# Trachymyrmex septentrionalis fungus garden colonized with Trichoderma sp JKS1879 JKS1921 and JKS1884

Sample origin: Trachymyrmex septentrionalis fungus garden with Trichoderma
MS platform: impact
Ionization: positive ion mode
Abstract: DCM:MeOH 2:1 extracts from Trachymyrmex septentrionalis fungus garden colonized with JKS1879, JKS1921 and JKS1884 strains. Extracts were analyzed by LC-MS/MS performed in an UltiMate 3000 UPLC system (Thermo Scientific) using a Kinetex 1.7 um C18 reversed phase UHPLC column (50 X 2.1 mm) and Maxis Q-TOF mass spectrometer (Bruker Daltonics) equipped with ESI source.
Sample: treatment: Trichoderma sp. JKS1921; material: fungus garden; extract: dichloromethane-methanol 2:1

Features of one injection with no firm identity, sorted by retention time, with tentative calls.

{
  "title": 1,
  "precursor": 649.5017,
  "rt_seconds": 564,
  "ions": {"139.0401": [45, "C7H7O3+"], "198.0519": 66, "211.0587": [78, "C8H12NaO5+"], "212.0631": 11, "223.1308": [100, "C11H20NaO3+"], "224.1356": 14, "253.1057": [12, "C11H18NaO5+"], "267.1198": 10, "279.2285": 18, "295.1519": 14, "309.1682": [11, "C15H26NaO5+"], "313.2742": [16, "C19H37O3+"], "319.2218": 14, "323.1818": 12, "335.2551": [42, "C19H36NaO3+"], "337.1975": 11, "337.2330": 12, "394.2666": 26, "407.2748": 69, "408.2810": 18, "435.3062": 11, "449.3231": [11, "C25H46NaO5+"], "477.3558": [15, "C27H50NaO5+"], "507.3649": [27, "C28H52NaO6+"], "519.3644": [16, "C29H52NaO6+"], "631.4882": 29, "632.4915": 15, "649.4979": [34, "C37H70NaO7+ (precursor)"]}
}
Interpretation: Best ion formula, uncertain: C37H70NaO7+.

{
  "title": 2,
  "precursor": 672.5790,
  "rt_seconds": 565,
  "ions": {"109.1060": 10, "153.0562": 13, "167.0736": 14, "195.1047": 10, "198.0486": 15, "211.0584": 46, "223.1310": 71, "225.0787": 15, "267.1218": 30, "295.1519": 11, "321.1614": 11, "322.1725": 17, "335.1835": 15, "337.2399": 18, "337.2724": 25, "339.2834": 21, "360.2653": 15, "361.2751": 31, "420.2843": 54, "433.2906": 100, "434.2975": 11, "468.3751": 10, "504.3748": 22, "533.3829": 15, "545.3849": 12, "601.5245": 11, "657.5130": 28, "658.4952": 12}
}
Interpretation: By mass alone: 153.0562 C8H9O3+. No confident formula. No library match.

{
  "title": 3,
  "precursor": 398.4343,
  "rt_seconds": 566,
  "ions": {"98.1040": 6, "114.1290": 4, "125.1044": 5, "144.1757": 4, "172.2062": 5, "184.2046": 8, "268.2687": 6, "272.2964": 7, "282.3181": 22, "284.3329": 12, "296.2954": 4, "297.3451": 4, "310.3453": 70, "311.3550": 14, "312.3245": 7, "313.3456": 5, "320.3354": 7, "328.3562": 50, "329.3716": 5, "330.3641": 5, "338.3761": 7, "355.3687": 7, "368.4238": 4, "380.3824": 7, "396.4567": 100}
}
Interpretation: Best ion formula, uncertain: C26H56NO+. This scan alone may not settle the call.

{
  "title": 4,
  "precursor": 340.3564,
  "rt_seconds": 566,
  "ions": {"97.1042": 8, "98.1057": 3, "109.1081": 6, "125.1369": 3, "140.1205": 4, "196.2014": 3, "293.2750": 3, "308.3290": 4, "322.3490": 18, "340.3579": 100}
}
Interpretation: Best ion formula, uncertain: C22H46NO+.

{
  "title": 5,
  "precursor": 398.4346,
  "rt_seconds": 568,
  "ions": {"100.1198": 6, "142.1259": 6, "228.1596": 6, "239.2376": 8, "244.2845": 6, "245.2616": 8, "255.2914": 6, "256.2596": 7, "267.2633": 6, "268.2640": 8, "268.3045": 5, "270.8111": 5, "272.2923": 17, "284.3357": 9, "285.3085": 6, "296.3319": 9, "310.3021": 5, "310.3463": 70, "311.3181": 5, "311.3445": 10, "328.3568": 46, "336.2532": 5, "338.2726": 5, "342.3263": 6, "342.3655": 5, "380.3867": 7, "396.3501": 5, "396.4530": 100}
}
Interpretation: Best ion formula, uncertain: C26H56NO+. This scan alone may not settle the call.

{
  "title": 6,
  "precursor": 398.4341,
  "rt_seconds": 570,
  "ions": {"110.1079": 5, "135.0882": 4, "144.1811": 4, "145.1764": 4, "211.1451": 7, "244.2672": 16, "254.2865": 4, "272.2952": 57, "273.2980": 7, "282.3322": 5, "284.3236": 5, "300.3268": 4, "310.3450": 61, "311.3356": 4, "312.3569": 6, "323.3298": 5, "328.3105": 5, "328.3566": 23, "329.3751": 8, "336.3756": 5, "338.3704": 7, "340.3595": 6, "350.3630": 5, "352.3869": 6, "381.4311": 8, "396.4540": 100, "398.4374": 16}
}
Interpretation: Best ion formula, uncertain: C26H56NO+. This scan alone may not settle the call.

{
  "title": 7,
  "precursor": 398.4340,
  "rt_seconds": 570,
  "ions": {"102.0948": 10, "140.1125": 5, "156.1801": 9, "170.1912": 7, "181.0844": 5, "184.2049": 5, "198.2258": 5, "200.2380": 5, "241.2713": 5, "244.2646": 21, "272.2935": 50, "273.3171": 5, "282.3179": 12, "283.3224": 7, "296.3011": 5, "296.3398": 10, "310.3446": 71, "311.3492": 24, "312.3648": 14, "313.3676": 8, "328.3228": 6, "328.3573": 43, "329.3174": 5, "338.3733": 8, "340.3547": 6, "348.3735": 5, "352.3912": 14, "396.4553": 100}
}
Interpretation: Best ion formula, uncertain: C26H56NO+. This scan alone may not settle the call.

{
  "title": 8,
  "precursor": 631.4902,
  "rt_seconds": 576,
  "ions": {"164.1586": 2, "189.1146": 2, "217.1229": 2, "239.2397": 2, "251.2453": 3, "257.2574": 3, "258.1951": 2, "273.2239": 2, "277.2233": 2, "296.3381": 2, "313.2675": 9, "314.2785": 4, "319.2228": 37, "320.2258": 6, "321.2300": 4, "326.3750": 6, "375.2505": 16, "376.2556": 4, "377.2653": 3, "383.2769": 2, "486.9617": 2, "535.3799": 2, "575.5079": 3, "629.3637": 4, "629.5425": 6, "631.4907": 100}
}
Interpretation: Best ion formula, uncertain: C37H68NaO6+.

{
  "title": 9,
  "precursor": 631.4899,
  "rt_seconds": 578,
  "ions": {"109.1124": 3, "163.1113": [3, "C9H16NaO+"], "313.2706": 4, "319.2243": [59, "C18H32NaO3+"], "320.2285": 11, "321.2277": 3, "326.3835": 3, "375.2505": [13, "C21H36NaO4+"], "376.2507": 4, "531.3781": 3, "628.5319": 2, "629.5285": 3, "631.4910": [100, "C37H68NaO6+ (precursor)"]}
}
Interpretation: Best ion formula, uncertain: C37H68NaO6+. This scan alone may not settle the call. Estimated probability 0.78.

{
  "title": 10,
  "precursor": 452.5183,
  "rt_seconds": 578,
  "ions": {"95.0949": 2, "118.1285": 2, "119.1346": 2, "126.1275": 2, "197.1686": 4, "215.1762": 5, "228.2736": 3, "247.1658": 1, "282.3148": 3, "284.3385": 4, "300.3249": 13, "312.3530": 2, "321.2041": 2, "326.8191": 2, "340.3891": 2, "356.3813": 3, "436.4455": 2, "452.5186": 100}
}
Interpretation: Best ion formula, uncertain: C31H66N+.

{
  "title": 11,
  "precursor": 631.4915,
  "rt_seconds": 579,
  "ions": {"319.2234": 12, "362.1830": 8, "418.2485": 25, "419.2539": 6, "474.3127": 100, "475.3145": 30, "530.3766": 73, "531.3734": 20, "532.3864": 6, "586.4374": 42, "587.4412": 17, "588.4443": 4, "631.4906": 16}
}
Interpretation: Best ion formula, uncertain: C37H68NaO6+. This scan alone may not settle the call. Much of the strong signal is not assigned to this ion.

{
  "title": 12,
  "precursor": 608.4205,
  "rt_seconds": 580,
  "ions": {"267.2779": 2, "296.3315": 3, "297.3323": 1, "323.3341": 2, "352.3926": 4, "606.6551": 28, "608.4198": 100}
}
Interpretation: Best ion formula, uncertain: C36H60NNaO3P+. This ion alone may not settle the call.

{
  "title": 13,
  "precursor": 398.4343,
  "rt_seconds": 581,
  "ions": {"98.1070": 5, "109.1071": 6, "142.1640": 5, "160.1151": 5, "170.1960": 6, "171.1870": 4, "194.1909": 4, "244.2406": 5, "244.2680": 20, "245.2653": 7, "258.2357": 5, "270.2820": [5, "C17H36NO+"], "272.2978": [10, "C17H38NO+"], "282.2888": 4, "282.3137": 10, "310.3463": [100, "C21H44N+ (C5H12O lost)"], "311.3487": 26, "312.3614": 13, "313.3619": 8, "326.3374": 7, "328.3591": [58, "C21H46NO+ (C5H10 lost)"], "329.3558": 11, "336.3555": 5, "354.3741": [13, "C23H48NO+ (C3H8 lost)"], "378.4026": 6, "380.3834": 10, "396.3743": 9, "396.4518": 49}
}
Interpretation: Best ion formula, uncertain: C26H56NO+. This scan alone may not settle the call. Estimated probability 0.81.

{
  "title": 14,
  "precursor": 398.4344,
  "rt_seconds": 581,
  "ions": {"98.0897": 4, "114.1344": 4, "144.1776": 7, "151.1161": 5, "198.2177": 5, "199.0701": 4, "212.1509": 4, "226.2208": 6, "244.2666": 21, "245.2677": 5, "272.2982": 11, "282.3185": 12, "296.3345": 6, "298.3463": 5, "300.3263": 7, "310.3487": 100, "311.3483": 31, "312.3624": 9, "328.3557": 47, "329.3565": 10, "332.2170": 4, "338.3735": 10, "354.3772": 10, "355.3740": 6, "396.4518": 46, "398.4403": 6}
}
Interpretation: Best ion formula, uncertain: C26H56NO+. This scan alone may not settle the call.

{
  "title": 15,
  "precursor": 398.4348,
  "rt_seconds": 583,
  "ions": {"100.0818": 5, "114.0932": 5, "135.1215": 4, "156.1747": [5, "C10H22N+"], "226.2596": 17, "240.2792": 5, "241.1925": 5, "244.2601": 11, "245.2719": 5, "272.2938": 12, "282.3257": 5, "283.3205": 6, "284.3295": 8, "296.3340": [9, "C20H42N+"], "300.3240": 25, "310.3461": [100, "C21H44N+ (C5H12O lost)"], "311.3440": 23, "312.3586": 8, "328.3567": [45, "C21H46NO+ (C5H10 lost)"], "329.3570": 5, "336.3613": 4, "354.3676": 6, "354.4137": [10, "C24H52N+ (C2H4O lost)"], "396.4561": 39}
}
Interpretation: Best ion formula, uncertain: C26H56NO+. This scan alone may not settle the call. Estimated probability 0.81.

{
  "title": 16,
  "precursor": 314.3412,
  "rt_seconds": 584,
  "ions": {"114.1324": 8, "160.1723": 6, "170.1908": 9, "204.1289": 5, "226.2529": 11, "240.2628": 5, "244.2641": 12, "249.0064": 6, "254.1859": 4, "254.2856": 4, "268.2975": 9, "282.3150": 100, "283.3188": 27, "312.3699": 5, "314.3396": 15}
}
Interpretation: Candidate ion formulas, none certain: C20H44NO+, score 0.66. Top candidate: [M+H]+ of C20H43NO. If C20H44NO+: assigned ions: 282.3150 C19H40N+, 254.2856 C17H36N+, 244.2641 C15H34NO+, 226.2529 C15H32N+, 170.1908 C11H24N+. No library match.

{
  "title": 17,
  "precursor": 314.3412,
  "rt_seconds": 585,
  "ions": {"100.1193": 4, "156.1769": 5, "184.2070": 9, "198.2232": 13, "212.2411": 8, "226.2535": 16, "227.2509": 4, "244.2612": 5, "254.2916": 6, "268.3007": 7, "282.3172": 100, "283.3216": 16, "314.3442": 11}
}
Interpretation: Precursor loses CH4O to 282.3172. Candidate ion formulas, none certain: C20H44NO+, score 0.77. Top candidate: [M+H]+ of C20H43NO. If C20H44NO+: assigned ions: 282.3172 C19H40N+, 268.3007 C18H38N+, 226.2535 C15H32N+, 198.2232 C13H28N+, 184.2070 C12H26N+. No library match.

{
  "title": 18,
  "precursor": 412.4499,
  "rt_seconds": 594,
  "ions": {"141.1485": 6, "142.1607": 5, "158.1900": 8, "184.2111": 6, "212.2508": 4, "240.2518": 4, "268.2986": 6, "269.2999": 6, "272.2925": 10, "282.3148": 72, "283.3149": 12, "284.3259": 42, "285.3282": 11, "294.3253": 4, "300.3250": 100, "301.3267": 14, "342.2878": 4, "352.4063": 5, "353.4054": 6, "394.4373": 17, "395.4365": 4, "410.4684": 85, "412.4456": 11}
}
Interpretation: Composition C27H58NO+; not identified further. This scan alone may not settle the call.

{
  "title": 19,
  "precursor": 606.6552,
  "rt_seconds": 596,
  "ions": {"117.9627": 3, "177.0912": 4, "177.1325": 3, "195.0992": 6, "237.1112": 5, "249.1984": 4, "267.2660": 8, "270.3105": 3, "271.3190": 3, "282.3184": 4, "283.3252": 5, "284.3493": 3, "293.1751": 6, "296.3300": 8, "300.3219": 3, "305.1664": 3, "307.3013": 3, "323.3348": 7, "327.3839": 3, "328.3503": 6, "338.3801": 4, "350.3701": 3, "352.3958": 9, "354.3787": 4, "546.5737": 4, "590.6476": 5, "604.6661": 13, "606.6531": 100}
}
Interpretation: Likely siloxane background ion. This scan alone may not settle the call. Estimated probability 0.93.
